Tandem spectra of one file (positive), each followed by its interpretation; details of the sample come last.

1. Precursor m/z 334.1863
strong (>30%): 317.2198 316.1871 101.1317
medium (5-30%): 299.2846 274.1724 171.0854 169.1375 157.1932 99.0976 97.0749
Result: Not annotated. tR 680 s.

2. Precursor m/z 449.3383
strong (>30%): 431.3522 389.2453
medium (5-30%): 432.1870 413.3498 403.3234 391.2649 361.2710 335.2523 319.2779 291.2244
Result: Ion formula probably C26H45N2O4+. A better scan would help confirm this. tR 692 s.

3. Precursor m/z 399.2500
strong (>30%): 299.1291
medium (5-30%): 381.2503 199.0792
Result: Composition C18H40O7P+; not identified further. A better scan would help confirm this. Some main peaks are unassigned, so the spectrum may be mixed. tR 707 s.

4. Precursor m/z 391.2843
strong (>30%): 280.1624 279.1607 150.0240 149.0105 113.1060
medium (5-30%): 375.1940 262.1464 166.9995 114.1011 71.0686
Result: Ion formula probably C24H39O4+. Some main peaks are unassigned, so the spectrum may be mixed. tR 720 s.

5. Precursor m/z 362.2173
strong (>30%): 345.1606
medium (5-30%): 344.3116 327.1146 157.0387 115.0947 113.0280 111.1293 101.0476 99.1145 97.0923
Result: Composition C17H32NO7+; not identified further. A better scan would help confirm this. tR 722 s.

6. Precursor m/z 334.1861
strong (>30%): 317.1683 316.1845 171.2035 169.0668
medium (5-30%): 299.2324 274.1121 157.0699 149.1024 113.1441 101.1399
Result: Composition C15H28NO7+; not identified further. A better scan would help confirm this. Some main peaks are unassigned, so the spectrum may be mixed. tR 724 s.

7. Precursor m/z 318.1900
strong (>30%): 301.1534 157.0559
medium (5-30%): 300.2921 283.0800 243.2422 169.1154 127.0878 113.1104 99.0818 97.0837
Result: Composition C15H28NO6+; not identified further. A better scan would help confirm this. tR 724 s.

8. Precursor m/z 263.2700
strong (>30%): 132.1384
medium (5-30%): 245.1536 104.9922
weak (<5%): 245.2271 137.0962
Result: Ion formula probably C14H35N2O2+. Estimated probability 0.74. tR 725 s.
Peak assignments: 132.1384 = C7H18NO+ (loss of C7H17NO)

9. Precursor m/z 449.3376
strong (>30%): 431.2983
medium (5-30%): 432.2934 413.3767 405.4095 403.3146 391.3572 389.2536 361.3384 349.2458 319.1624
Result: Ion formula probably C26H45N2O4+. A better scan would help confirm this. tR 726 s.

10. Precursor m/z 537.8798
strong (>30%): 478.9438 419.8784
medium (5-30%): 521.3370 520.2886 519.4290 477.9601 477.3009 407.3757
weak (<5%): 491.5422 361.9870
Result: Reads as inorganic or metal-containing ion. Estimated probability 0.80. tR 728 s.

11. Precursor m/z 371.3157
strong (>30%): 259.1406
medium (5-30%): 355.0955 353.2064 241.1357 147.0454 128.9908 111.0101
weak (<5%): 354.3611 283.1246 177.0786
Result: Composition C22H43O4+; not identified further. A better scan would help confirm this. Some main peaks are unassigned, so the spectrum may be mixed. tR 729 s.

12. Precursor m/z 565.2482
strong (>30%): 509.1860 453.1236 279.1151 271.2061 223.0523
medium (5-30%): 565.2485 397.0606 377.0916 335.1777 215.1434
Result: Ion formula probably C29H43O7P2+. Estimated probability 0.58. tR 736 s.
Peak assignments: 215.1434 = C15H19O+; 223.0523 = C11H12O3P+; 271.2061 = C19H27O+; 279.1151 = C15H20O3P+; 335.1777 = C19H28O3P+; 377.0916 = C15H23O7P2+ (loss of C14H20); 397.0606 = C17H19O7P2+ (loss of C12H24); 453.1236 = C21H27O7P2+ (loss of C8H16); 509.1860 = C25H35O7P2+ (loss of C4H8); 565.2485 = C29H43O7P2+ (precursor)

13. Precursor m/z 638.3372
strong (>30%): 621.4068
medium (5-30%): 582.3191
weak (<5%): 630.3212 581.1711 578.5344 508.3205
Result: Ion formula probably C33H54NO7P2+. Another ion of the same compound would help confirm this. Some main peaks are unassigned, so the spectrum may be mixed. tR 746 s.

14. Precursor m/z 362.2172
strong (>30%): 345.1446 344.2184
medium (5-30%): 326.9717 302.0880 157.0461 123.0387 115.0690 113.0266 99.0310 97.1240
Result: Composition C17H32NO7+; not identified further. A better scan would help confirm this. tR 750 s.

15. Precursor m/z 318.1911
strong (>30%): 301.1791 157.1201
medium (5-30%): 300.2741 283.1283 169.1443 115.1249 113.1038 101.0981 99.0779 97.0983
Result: Composition C15H28NO6+; not identified further. A better scan would help confirm this. Some main peaks are unassigned, so the spectrum may be mixed. tR 754 s.

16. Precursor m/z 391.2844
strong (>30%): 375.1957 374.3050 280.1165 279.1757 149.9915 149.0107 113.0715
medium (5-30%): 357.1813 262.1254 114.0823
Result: Ion formula probably C24H39O4+. A better scan would help confirm this. Some main peaks are unassigned, so the spectrum may be mixed. tR 756 s.

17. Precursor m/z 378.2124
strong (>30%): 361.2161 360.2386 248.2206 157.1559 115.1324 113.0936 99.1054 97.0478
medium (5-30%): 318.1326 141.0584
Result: Ion formula probably C17H32NO8+. A better scan would help confirm this. tR 764 s.

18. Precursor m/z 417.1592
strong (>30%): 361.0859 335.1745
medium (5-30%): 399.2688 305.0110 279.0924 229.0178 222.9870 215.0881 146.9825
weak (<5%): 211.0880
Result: Ion formula probably C19H31O6P2+. A better scan would help confirm this. tR 768 s.

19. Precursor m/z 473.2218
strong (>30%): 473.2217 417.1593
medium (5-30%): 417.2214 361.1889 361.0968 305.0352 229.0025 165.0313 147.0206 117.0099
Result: Mass differences fit C4H8 to 417.1593. tR 771 s.

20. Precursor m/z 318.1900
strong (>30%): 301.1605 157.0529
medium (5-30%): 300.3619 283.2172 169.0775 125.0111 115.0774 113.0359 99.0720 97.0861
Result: Composition C15H28NO6+; not identified further. A better scan would help confirm this. tR 780 s.

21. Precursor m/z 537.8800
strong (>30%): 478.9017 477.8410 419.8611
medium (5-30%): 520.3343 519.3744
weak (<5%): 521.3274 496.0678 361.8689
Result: Reads as inorganic or metal-containing ion. Estimated probability 0.65. tR 786 s.

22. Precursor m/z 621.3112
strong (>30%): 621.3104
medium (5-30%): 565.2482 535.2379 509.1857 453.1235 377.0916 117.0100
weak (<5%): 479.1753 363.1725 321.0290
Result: Ion C33H51O7P2+, likely [M+H]+ of C33H50O7P2; structure open. A better scan would help confirm this. Estimated probability 0.85. tR 788 s.
Peak assignments: 321.0290 = C11H15O7P2+; 363.1725 = C20H28O4P+; 377.0916 = C15H23O7P2+; 453.1235 = C21H27O7P2+ (loss of C12H24); 479.1753 = C24H33O6P2+ (loss of C9H18O); 509.1857 = C25H35O7P2+ (loss of C8H16); 535.2379 = C28H41O6P2+ (loss of C5H10O); 565.2482 = C29H43O7P2+ (loss of C4H8); 621.3104 = C33H51O7P2+ (precursor)
Possible structures for C33H50O7P2 [M+H]+ (probability): CC(C)(C)c1ccc(OP2OCC3(CO2)COP(=O)(Oc2ccc(C(C)(C)C)cc2C(C)(C)C)OC3)c(C(C)(C)C)c1: 0.29; CC(C)(C)c1ccc(OP2(=O)OCC3(CO2)COP(=O)(c2ccc(C(C)(C)C)cc2C(C)(C)C)OC3)c(C(C)(C)C)c1 (in silico): 0.03; something else: 0.68

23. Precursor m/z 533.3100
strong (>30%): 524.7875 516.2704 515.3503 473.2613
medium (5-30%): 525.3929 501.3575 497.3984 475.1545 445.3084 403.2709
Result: Ion formula probably C28H46NaO8+. A better scan would help confirm this. tR 795 s.

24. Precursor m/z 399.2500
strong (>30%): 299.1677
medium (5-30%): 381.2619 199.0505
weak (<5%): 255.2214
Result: Ion formula probably C18H40O7P+. A better scan would help confirm this. Some main peaks are unassigned, so the spectrum may be mixed. tR 797 s.

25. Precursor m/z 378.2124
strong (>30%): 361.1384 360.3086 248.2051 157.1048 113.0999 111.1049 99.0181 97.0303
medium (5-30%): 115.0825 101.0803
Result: Ion formula probably C17H32NO8+. A better scan would help confirm this. tR 798 s.

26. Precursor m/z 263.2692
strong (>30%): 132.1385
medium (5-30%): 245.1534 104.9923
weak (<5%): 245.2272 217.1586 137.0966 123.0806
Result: Ion formula probably C14H35N2O2+. Estimated probability 0.74. tR 802 s.
Peak assignments: 132.1385 = C7H18NO+ (loss of C7H17NO)

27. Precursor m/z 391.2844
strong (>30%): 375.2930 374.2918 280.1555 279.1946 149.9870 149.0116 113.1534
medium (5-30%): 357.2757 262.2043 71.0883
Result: Ion formula probably C24H39O4+. Some main peaks are unassigned, so the spectrum may be mixed. tR 804 s.

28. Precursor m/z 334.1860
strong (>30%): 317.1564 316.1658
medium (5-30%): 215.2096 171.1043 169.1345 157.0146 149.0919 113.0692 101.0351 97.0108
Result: Low-mass fragments fit 149.0919 C5H13N2O3+. tR 812 s.

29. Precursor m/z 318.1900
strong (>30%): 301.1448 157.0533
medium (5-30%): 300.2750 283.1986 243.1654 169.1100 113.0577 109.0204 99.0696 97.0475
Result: Composition C15H28NO6+; not identified further. A better scan would help confirm this. Some main peaks are unassigned, so the spectrum may be mixed. tR 812 s.

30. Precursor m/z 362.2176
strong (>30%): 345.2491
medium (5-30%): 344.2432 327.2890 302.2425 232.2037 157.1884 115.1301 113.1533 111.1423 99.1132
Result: Composition C17H32NO7+; not identified further. A better scan would help confirm this. tR 820 s.

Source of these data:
Source: Homo sapiens
Mass spectrometer: LTQ Velos ETD
Clinical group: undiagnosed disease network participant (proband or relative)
Material: blood plasma
Method: LC-MS/MS lipidomics positive mode
Data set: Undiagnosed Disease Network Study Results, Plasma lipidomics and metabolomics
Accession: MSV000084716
